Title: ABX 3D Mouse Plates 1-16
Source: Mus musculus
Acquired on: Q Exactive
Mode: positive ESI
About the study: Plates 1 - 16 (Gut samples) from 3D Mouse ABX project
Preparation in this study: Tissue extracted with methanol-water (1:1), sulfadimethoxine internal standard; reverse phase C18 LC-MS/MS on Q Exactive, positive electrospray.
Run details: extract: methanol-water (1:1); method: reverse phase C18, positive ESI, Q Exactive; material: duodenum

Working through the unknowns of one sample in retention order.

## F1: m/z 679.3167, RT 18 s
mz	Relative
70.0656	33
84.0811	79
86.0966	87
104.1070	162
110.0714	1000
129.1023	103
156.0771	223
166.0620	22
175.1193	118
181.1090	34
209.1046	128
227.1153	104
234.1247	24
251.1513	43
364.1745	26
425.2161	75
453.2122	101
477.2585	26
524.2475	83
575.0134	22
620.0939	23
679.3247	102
By mass alone: 156.0771 C6H10N3O2+, 110.0714 C5H8N3+, 104.1070 C5H14NO+, 86.0966 C5H12N+, 84.0811 C5H10N+. Possible markers: 110.0714 (histidine immonium), 104.1070 (choline).

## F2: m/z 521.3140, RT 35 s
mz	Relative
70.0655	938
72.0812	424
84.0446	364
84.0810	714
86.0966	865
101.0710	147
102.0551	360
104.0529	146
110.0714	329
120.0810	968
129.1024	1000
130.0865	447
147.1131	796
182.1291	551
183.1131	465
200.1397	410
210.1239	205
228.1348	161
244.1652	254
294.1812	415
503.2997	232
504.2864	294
By mass alone: 147.1131 C6H15N2O2+, 130.0865 C6H12NO2+, 120.0810 C8H10N+, 110.0714 C5H8N3+, 102.0551 C4H8NO2+, 101.0710 C4H9N2O+, 86.0966 C5H12N+, 84.0810 C5H10N+, 84.0446 C4H6NO+, 72.0812 C4H10N+, 70.0655 C4H8N+. Possible markers: 120.0810 (phenylalanine immonium), 110.0714 (histidine immonium), 86.0966 (leucine or isoleucine immonium). Ranked ion formulas (unconfirmed): C30H41N4O4+, score 0.23.

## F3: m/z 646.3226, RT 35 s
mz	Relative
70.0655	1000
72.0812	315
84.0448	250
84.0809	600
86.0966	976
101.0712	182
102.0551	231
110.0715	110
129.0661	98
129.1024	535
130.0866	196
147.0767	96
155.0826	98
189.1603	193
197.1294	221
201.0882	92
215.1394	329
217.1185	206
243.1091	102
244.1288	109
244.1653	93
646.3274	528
By mass alone: 147.0767 C5H11N2O3+, 130.0866 C6H12NO2+, 129.0661 C5H9N2O2+, 110.0715 C5H8N3+, 102.0551 C4H8NO2+, 101.0712 C4H9N2O+, 86.0966 C5H12N+, 84.0809 C5H10N+, 84.0448 C4H6NO+, 72.0812 C4H10N+, 70.0655 C4H8N+. Possible markers: 86.0966 (leucine or isoleucine immonium), 84.0809 (lysine or pipecolate immonium), 84.0448 (glutamate or glutamine fragment).

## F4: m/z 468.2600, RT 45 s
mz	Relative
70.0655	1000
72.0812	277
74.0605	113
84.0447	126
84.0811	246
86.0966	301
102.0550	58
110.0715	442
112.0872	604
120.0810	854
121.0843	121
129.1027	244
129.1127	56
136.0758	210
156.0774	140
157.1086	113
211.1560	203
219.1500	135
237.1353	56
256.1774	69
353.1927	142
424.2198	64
By mass alone: 157.1086 C6H13N4O+, 156.0774 C6H10N3O2+, 136.0758 C8H10NO+, 120.0810 C8H10N+, 112.0872 C5H10N3+, 110.0715 C5H8N3+, 102.0550 C4H8NO2+, 86.0966 C5H12N+, 84.0811 C5H10N+, 84.0447 C4H6NO+, 74.0605 C3H8NO+, 72.0812 C4H10N+, 70.0655 C4H8N+. Possible markers: 136.0758 (tyrosine immonium), 120.0810 (phenylalanine immonium), 110.0715 (histidine immonium).

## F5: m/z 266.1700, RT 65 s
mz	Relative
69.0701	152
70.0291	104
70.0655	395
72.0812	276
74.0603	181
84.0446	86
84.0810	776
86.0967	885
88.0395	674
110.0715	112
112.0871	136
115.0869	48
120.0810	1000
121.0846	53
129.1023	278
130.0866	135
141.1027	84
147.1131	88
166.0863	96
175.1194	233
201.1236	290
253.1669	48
By mass alone: 147.1131 C6H15N2O2+, 130.0866 C6H12NO2+, 120.0810 C8H10N+, 112.0871 C5H10N3+, 110.0715 C5H8N3+, 88.0395 C3H6NO2+, 86.0967 C5H12N+, 84.0810 C5H10N+, 74.0603 C3H8NO+, 72.0812 C4H10N+, 70.0655 C4H8N+, 69.0701 C5H9+. Possible markers: 120.0810 (phenylalanine immonium), 86.0967 (leucine or isoleucine immonium), 84.0810 (lysine or pipecolate immonium).

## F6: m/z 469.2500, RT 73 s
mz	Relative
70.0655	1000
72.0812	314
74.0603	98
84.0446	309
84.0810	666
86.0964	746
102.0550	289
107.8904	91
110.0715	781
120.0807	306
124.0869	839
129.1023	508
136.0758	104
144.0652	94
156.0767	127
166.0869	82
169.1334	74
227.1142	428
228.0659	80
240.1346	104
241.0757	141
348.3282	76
By mass alone: 166.0869 C9H12NO2+, 156.0767 C6H10N3O2+, 144.0652 C6H10NO3+, 136.0758 C8H10NO+, 124.0869 C6H10N3+, 120.0807 C8H10N+, 110.0715 C5H8N3+, 102.0550 C4H8NO2+, 86.0964 C5H12N+, 84.0810 C5H10N+, 84.0446 C4H6NO+, 74.0603 C3H8NO+, 72.0812 C4H10N+, 70.0655 C4H8N+. Possible markers: 120.0807 (phenylalanine immonium), 110.0715 (histidine immonium), 86.0964 (leucine or isoleucine immonium). Ranked ion formulas (unconfirmed): C18H37N4O10+, score 0.15.

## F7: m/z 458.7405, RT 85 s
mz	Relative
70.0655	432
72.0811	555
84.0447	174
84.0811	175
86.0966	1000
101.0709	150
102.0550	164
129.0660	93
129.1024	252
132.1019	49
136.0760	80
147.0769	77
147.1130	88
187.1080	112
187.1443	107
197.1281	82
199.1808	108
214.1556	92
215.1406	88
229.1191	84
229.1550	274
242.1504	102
By mass alone: 147.1130 C6H15N2O2+, 147.0769 C5H11N2O3+, 136.0760 C8H10NO+, 129.0660 C5H9N2O2+, 102.0550 C4H8NO2+, 101.0709 C4H9N2O+, 86.0966 C5H12N+, 84.0811 C5H10N+, 84.0447 C4H6NO+, 72.0811 C4H10N+, 70.0655 C4H8N+. Possible markers: 86.0966 (leucine or isoleucine immonium), 84.0811 (lysine or pipecolate immonium), 84.0447 (glutamate or glutamine fragment).

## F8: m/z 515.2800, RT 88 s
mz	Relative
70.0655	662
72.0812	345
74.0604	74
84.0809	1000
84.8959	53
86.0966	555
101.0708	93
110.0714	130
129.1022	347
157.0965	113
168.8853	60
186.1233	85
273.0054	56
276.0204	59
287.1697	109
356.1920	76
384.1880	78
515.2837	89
By mass alone: 110.0714 C5H8N3+, 101.0708 C4H9N2O+, 86.0966 C5H12N+, 84.0809 C5H10N+, 74.0604 C3H8NO+, 72.0812 C4H10N+, 70.0655 C4H8N+. Possible markers: 86.0966 (leucine or isoleucine immonium), 84.0809 (lysine or pipecolate immonium), 70.0655 (proline immonium).

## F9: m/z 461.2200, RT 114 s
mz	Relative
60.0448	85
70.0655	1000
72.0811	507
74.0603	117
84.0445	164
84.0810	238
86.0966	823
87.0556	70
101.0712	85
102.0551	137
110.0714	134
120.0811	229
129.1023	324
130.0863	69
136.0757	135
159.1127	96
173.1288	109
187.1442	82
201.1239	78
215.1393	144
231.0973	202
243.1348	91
By mass alone: 173.1288 C8H17N2O2+, 159.1127 C7H15N2O2+, 136.0757 C8H10NO+, 130.0863 C6H12NO2+, 120.0811 C8H10N+, 110.0714 C5H8N3+, 102.0551 C4H8NO2+, 101.0712 C4H9N2O+, 87.0556 C3H7N2O+, 86.0966 C5H12N+, 84.0810 C5H10N+, 84.0445 C4H6NO+, 74.0603 C3H8NO+, 72.0811 C4H10N+, 70.0655 C4H8N+, 60.0448 C2H6NO+. Possible markers: 120.0811 (phenylalanine immonium), 86.0966 (leucine or isoleucine immonium), 84.0810 (lysine or pipecolate immonium).

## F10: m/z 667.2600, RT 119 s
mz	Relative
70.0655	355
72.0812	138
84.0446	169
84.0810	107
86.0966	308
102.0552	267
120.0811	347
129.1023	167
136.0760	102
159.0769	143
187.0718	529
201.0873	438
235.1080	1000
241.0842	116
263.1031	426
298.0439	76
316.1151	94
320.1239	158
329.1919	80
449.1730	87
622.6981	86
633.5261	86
Tentatively CC(N)C(=O)NC(CCC(=O)O)C(=O)NC(Cc1ccccc1)C(=O)NCC(=O)NC(CC(=O)O)C(=O)NC(CCC(=O)O)C(=O)O or a related isomer (C28H38N6O13, [M+H]+). Confidence 0.52.
Fragment ions: 329.1919 = C12H29N2O8+; 320.1239 = C15H18N3O5+; 316.1151 = C12H18N3O7+; 263.1031 = C13H15N2O4+; 241.0842 = C11H9N6O+; 235.1080 = C12H15N2O3+; 201.0873 = C8H13N2O4+; 187.0718 = C7H11N2O4+; 159.0769 = C6H11N2O3+; 136.0760 = C8H10NO+; 120.0811 = C8H10N+; 102.0552 = C4H8NO2+; 86.0966 = C5H12N+; 84.0810 = C5H10N+; 84.0446 = C4H6NO+; 72.0812 = C4H10N+; 70.0655 = C4H8N+

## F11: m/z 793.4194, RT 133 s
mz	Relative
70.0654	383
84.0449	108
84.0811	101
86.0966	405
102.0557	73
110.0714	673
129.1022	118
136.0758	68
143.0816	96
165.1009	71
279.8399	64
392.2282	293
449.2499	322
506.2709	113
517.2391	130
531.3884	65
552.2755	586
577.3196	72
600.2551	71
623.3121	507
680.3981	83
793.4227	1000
By mass alone: 143.0816 C6H11N2O2+, 136.0758 C8H10NO+, 110.0714 C5H8N3+, 102.0557 C4H8NO2+, 86.0966 C5H12N+, 84.0811 C5H10N+, 84.0449 C4H6NO+, 70.0654 C4H8N+. Possible markers: 110.0714 (histidine immonium), 86.0966 (leucine or isoleucine immonium), 84.0449 (glutamate or glutamine fragment).

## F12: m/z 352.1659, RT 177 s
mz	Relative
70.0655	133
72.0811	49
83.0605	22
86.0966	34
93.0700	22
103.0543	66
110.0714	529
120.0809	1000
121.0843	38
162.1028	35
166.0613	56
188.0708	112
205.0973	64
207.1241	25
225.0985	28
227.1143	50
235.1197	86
[M+H]+ of C20H21N3O3; probably H-phe-trp-oh, NC(Cc1ccccc1)C(=O)NC(Cc1c[nH]c2ccccc12)C(=O)O or a near isomer. Confidence 0.82.
Fragment ions: 205.0973 = C11H13N2O2+; 188.0708 = C11H10NO2+; 166.0613 = C7H8N3O2+; 120.0809 = C8H10N+; 110.0714 = C5H8N3+; 103.0543 = C8H7+; 72.0811 = C4H10N+; 70.0655 = C4H8N+
Chance of each structure for C20H21N3O3 [M+H]+: 82% H-phe-trp-oh, NC(Cc1ccccc1)C(=O)NC(Cc1c[nH]c2ccccc12)C(=O)O; 18% other

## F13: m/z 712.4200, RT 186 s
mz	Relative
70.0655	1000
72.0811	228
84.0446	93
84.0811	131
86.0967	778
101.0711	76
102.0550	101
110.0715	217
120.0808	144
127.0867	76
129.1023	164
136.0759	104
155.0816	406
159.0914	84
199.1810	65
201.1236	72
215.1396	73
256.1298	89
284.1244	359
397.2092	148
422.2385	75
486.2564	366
By mass alone: 159.0914 C10H11N2+, 155.0816 C7H11N2O2+, 136.0759 C8H10NO+, 127.0867 C6H11N2O+, 120.0808 C8H10N+, 110.0715 C5H8N3+, 102.0550 C4H8NO2+, 101.0711 C4H9N2O+, 86.0967 C5H12N+, 84.0811 C5H10N+, 84.0446 C4H6NO+, 72.0811 C4H10N+, 70.0655 C4H8N+. Possible markers: 110.0715 (histidine immonium), 86.0967 (leucine or isoleucine immonium), 70.0655 (proline immonium).

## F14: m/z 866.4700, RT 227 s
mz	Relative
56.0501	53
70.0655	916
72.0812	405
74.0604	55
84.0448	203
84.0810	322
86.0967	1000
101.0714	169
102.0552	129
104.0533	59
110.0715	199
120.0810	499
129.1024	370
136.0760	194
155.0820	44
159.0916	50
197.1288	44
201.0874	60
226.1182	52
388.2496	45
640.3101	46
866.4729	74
By mass alone: 159.0916 C10H11N2+, 136.0760 C8H10NO+, 120.0810 C8H10N+, 110.0715 C5H8N3+, 102.0552 C4H8NO2+, 101.0714 C4H9N2O+, 86.0967 C5H12N+, 84.0810 C5H10N+, 84.0448 C4H6NO+, 74.0604 C3H8NO+, 72.0812 C4H10N+, 70.0655 C4H8N+, 56.0501 C3H6N+. Possible markers: 136.0760 (tyrosine immonium), 120.0810 (phenylalanine immonium), 110.0715 (histidine immonium).

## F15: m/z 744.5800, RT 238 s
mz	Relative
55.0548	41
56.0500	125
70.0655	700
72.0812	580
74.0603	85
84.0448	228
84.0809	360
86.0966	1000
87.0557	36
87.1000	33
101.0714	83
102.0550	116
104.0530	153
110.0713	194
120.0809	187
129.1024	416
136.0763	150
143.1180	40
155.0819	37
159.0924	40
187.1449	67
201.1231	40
By mass alone: 136.0763 C8H10NO+, 120.0809 C8H10N+, 110.0713 C5H8N3+, 102.0550 C4H8NO2+, 101.0714 C4H9N2O+, 86.0966 C5H12N+, 84.0809 C5H10N+, 84.0448 C4H6NO+, 74.0603 C3H8NO+, 72.0812 C4H10N+, 70.0655 C4H8N+, 56.0500 C3H6N+. Possible markers: 136.0763 (tyrosine immonium), 120.0809 (phenylalanine immonium), 110.0713 (histidine immonium).

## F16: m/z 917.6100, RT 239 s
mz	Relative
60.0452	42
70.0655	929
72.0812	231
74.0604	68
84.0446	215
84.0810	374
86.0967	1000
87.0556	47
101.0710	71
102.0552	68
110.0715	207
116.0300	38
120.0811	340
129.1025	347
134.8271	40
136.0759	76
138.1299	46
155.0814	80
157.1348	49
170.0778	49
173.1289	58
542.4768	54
By mass alone: 173.1289 C8H17N2O2+, 155.0814 C7H11N2O2+, 136.0759 C8H10NO+, 120.0811 C8H10N+, 110.0715 C5H8N3+, 102.0552 C4H8NO2+, 101.0710 C4H9N2O+, 86.0967 C5H12N+, 84.0810 C5H10N+, 84.0446 C4H6NO+, 74.0604 C3H8NO+, 72.0812 C4H10N+, 70.0655 C4H8N+. Possible markers: 120.0811 (phenylalanine immonium), 110.0715 (histidine immonium), 86.0967 (leucine or isoleucine immonium).

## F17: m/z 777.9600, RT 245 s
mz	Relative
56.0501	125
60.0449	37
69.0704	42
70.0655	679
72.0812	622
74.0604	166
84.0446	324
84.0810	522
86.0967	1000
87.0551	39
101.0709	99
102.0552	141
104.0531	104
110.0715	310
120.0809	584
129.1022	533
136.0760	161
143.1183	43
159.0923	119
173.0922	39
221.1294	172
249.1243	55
By mass alone: 159.0923 C10H11N2+, 136.0760 C8H10NO+, 120.0809 C8H10N+, 110.0715 C5H8N3+, 102.0552 C4H8NO2+, 101.0709 C4H9N2O+, 86.0967 C5H12N+, 84.0810 C5H10N+, 84.0446 C4H6NO+, 74.0604 C3H8NO+, 72.0812 C4H10N+, 70.0655 C4H8N+, 56.0501 C3H6N+. Possible markers: 136.0760 (tyrosine immonium), 120.0809 (phenylalanine immonium), 110.0715 (histidine immonium).

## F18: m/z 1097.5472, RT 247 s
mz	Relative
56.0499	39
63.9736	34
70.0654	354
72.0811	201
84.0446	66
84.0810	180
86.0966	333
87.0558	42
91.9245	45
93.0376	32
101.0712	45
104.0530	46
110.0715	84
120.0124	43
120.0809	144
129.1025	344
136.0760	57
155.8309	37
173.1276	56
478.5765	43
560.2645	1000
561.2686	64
By mass alone: 136.0760 C8H10NO+, 120.0809 C8H10N+, 110.0715 C5H8N3+, 86.0966 C5H12N+, 84.0810 C5H10N+, 84.0446 C4H6NO+, 72.0811 C4H10N+, 70.0654 C4H8N+. Possible markers: 86.0966 (leucine or isoleucine immonium), 84.0810 (lysine or pipecolate immonium), 70.0654 (proline immonium).

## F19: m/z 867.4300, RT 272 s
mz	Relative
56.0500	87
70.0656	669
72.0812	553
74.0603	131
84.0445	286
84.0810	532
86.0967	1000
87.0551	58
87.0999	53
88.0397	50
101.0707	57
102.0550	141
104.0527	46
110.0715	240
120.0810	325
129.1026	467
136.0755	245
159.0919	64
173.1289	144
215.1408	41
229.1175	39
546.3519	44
By mass alone: 173.1289 C8H17N2O2+, 159.0919 C10H11N2+, 136.0755 C8H10NO+, 120.0810 C8H10N+, 110.0715 C5H8N3+, 102.0550 C4H8NO2+, 101.0707 C4H9N2O+, 87.0551 C3H7N2O+, 86.0967 C5H12N+, 84.0810 C5H10N+, 84.0445 C4H6NO+, 74.0603 C3H8NO+, 72.0812 C4H10N+, 70.0656 C4H8N+, 56.0500 C3H6N+. Possible markers: 136.0755 (tyrosine immonium), 120.0810 (phenylalanine immonium), 110.0715 (histidine immonium).

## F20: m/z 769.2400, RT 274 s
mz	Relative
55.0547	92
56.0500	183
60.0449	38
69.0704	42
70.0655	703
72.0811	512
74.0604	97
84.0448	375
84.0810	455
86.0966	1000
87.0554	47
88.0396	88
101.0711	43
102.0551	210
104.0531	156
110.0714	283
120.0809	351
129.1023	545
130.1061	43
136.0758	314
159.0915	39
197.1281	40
By mass alone: 136.0758 C8H10NO+, 120.0809 C8H10N+, 110.0714 C5H8N3+, 102.0551 C4H8NO2+, 88.0396 C3H6NO2+, 86.0966 C5H12N+, 84.0810 C5H10N+, 84.0448 C4H6NO+, 74.0604 C3H8NO+, 72.0811 C4H10N+, 70.0655 C4H8N+, 56.0500 C3H6N+, 55.0547 C4H7+. Possible markers: 136.0758 (tyrosine immonium), 120.0809 (phenylalanine immonium), 110.0714 (histidine immonium).

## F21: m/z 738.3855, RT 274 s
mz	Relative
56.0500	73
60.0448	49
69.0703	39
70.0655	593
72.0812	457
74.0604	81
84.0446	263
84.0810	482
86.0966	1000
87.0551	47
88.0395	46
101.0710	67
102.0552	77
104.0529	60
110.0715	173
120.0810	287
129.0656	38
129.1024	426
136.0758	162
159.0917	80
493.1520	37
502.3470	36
By mass alone: 159.0917 C10H11N2+, 136.0758 C8H10NO+, 120.0810 C8H10N+, 110.0715 C5H8N3+, 102.0552 C4H8NO2+, 101.0710 C4H9N2O+, 86.0966 C5H12N+, 84.0810 C5H10N+, 84.0446 C4H6NO+, 74.0604 C3H8NO+, 72.0812 C4H10N+, 70.0655 C4H8N+, 56.0500 C3H6N+. Possible markers: 136.0758 (tyrosine immonium), 120.0810 (phenylalanine immonium), 110.0715 (histidine immonium).

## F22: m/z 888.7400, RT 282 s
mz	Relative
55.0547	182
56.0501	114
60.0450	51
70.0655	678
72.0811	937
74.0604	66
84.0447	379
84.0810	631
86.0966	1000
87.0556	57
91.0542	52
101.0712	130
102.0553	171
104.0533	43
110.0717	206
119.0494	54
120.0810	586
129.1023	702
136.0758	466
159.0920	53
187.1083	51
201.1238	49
By mass alone: 159.0920 C10H11N2+, 136.0758 C8H10NO+, 120.0810 C8H10N+, 110.0717 C5H8N3+, 102.0553 C4H8NO2+, 101.0712 C4H9N2O+, 91.0542 C7H7+, 87.0556 C3H7N2O+, 86.0966 C5H12N+, 84.0810 C5H10N+, 84.0447 C4H6NO+, 74.0604 C3H8NO+, 72.0811 C4H10N+, 70.0655 C4H8N+, 60.0450 C2H6NO+, 56.0501 C3H6N+, 55.0547 C4H7+. Possible markers: 136.0758 (tyrosine immonium), 120.0810 (phenylalanine immonium), 110.0717 (histidine immonium).
